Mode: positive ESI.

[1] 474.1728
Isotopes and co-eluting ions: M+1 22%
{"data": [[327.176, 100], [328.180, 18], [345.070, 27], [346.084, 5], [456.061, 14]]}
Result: Best ion formula, uncertain: C20H24N7O7+. This scan alone may not settle the call. Much of the strong signal is not assigned to this ion. It comes off at 22.9 min. CE 35.

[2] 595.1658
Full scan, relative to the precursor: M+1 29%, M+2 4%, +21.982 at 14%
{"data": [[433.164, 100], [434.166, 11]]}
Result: Best ion formula, uncertain: C27H31O15+. This scan alone may not settle the call. It comes off at 24.7 min. CE 35.

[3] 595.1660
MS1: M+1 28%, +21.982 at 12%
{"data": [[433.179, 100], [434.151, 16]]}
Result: Best ion formula, uncertain: C27H31O15+. This scan alone may not settle the call. Much of the strong signal is not assigned to this ion. It comes off at 24.7 min. CE 35.

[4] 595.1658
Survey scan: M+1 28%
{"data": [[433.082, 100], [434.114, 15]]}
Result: Best ion formula, uncertain: C27H31O15+. This scan alone may not settle the call. Much of the strong signal is not assigned to this ion. It comes off at 24.7 min. CE 35.

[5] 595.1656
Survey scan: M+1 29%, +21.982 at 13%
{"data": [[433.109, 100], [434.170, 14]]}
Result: Best ion formula, uncertain: C27H31O15+. This scan alone may not settle the call. It comes off at 24.7 min. CE 35.
Assigned peaks: 433.109 = C21H21O10+ (loss of C6H10O5)

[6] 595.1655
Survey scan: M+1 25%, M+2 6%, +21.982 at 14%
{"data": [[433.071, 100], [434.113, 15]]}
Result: Best ion formula, uncertain: C27H31O15+. This scan alone may not settle the call. Much of the strong signal is not assigned to this ion. It comes off at 24.6 min. CE 35.

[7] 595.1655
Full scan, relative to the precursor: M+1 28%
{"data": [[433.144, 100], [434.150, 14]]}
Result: Best ion formula, uncertain: C27H31O15+. This scan alone may not settle the call. Much of the strong signal is not assigned to this ion. It comes off at 24.8 min. CE 35.

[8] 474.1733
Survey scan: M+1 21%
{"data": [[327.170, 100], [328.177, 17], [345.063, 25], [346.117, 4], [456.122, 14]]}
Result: [M+H]+ of C20H23N7O7; best candidate, uncertain: Folinic acid, Nc1nc(=O)c2c([nH]1)NCC(CNc1ccc(C(=O)NC(CCC(=O)O)C(=O)O)cc1)N2C=O. This scan alone may not settle the call. It comes off at 22.9 min. CE 35.
Assigned peaks: 328.177 = C17H22N5O2+ (loss of C3H2N2O5)
Structure candidates for C20H23N7O7 [M+H]+, most likely first: Folinic acid, Nc1nc(=O)c2c([nH]1)NCC(CNc1ccc(C(=O)NC(CCC(=O)O)C(=O)O)cc1)N2C=O, p=0.57; 10-Formyltetrahydrofolate, Nc1nc2c(c(=O)[nH]1)NC(CN(C=O)c1ccc(C(=O)NC(CCC(=O)O)C(=O)O)cc1)CN2, p=0.04; something else, p=0.39

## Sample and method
Listed for the study as a whole: Lotus japonicus, blank sample
Acquired on: LTQ-FT (Thermo Fisher Scientific)
Sample metadata: organism: Lotus japonicus; tissue: flower; ecotype: MG-20
Project: Lotus japonicus flower metabolite analysis
